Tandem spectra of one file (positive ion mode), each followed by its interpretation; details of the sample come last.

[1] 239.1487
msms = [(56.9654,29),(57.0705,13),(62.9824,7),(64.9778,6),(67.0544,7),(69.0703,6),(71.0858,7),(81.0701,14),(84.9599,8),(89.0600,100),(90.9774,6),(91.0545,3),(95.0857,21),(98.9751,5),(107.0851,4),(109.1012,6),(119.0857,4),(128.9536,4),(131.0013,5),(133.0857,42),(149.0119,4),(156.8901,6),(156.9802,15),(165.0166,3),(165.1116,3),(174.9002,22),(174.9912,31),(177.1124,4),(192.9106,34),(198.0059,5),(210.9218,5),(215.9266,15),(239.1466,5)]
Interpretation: Tentatively pentaethylene glycol, OCCOCCOCCOCCOCCO or a related isomer (C10H22O6, [M+H]+). RT 45.1 min.
Peak formulas, by exact mass: 57.0705 C4H9+; 67.0544 C5H7+; 69.0703 C5H9+; 71.0858 C5H11+; 81.0701 C6H9+; 89.0600 C4H9O2+; 95.0857 C7H11+; 109.1012 C8H13+; 133.0857 C6H13O3+; 239.1466 C10H23O6+ precursor
Candidates for C10H22O6 [M+H]+, with the chance of each: pentaethylene glycol, OCCOCCOCCOCCOCCO, p=31%; not listed, p=69%

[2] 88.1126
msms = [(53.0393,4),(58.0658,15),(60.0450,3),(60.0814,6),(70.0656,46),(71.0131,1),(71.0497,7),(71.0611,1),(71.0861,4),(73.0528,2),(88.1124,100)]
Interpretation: C5H14N+; most likely C5H13N as [M+H]+. No structure assigned. RT 45.1 min.

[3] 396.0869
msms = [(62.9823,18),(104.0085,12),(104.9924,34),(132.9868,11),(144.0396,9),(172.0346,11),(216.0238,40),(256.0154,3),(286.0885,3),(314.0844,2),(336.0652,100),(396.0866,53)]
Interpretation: Neutral losses: C2H4O2 to 336.0652, C6H12O6 to 216.0238. RT 45.1 min.

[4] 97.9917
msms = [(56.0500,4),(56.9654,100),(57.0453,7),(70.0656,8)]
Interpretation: Likely inorganic or metal-containing ion. RT 45.1 min.

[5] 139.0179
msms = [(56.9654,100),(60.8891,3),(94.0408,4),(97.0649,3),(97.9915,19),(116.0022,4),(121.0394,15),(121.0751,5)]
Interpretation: Likely calcium adduct ion: CaC4H7N2O+. RT 45.1 min.

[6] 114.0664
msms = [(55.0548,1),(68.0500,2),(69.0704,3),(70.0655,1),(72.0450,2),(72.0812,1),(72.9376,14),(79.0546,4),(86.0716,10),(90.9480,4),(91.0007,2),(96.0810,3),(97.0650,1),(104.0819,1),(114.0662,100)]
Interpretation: The ion is C4H8N3O+. RT 45.1 min.

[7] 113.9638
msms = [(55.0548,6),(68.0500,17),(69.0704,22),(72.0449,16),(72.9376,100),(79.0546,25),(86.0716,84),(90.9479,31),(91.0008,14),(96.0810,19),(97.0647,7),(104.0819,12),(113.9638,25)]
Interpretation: Likely iron adduct ion: FeC2H4NO+. RT 45.1 min.

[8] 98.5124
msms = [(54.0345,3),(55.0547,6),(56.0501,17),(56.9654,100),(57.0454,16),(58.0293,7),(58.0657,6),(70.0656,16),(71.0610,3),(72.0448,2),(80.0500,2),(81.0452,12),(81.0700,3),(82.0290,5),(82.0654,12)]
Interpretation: Not annotated. RT 45.2 min.

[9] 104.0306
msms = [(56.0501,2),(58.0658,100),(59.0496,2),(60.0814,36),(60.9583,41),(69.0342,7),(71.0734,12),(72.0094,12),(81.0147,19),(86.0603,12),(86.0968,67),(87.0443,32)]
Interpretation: Not annotated. RT 45.2 min.

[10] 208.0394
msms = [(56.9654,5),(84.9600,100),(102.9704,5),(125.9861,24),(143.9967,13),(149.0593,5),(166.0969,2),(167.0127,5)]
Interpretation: Likely inorganic or metal-containing ion. RT 45.2 min.

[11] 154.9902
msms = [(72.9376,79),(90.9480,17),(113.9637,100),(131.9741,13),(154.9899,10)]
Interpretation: Likely inorganic or metal-containing ion. RT 45.2 min.

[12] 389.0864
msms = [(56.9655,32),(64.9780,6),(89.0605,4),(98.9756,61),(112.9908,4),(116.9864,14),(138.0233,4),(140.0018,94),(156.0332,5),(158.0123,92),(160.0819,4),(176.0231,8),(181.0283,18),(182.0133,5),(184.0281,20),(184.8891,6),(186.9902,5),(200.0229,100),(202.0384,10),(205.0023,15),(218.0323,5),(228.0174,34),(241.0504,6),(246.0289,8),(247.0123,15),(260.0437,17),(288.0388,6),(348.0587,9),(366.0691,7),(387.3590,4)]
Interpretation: Likely calcium adduct ion: CaC13H21N2O9+. RT 45.2 min.

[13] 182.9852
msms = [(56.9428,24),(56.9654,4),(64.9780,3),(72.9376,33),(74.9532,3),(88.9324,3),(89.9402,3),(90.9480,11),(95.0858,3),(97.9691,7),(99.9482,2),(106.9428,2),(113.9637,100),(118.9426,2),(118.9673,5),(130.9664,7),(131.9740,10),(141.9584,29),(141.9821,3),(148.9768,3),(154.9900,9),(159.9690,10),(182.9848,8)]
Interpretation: Likely inorganic or metal-containing ion. RT 45.2 min.

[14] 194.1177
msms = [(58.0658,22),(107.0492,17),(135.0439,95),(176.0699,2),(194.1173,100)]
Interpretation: [M]+ of C11H16NO2; best candidate, uncertain: (4-carboxyphenyl)methyl-trimethylazanium, C[N+](C)(C)Cc1ccc(C(=O)O)cc1. RT 45.2 min.
Peak formulas, by exact mass: 58.0658 C3H8N+; 107.0492 C7H7O+ (C4H9NO lost); 135.0439 C8H7O2+ (C3H9N lost); 194.1173 C11H16NO2+ precursor
Candidates for C11H16NO2 [M]+, with the chance of each: (4-carboxyphenyl)methyl-trimethylazanium, C[N+](C)(C)Cc1ccc(C(=O)O)cc1, p=58%; (3-carboxyphenyl)methyl-trimethylazanium, C[N+](C)(C)Cc1cccc(C(=O)O)c1, p=6%; not listed, p=36%

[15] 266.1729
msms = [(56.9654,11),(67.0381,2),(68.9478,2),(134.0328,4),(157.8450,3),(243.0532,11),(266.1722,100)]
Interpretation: The ion is C13H25NNaO3+. Another ion of the same compound would help confirm this. RT 45.2 min.

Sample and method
Acquired on: Q Exactive Plus
Run type: blank
Data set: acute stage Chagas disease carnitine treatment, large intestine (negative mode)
Keywords: Chagas disease, acute stage, Trypanosoma cruzi, carnitine, benznidazole
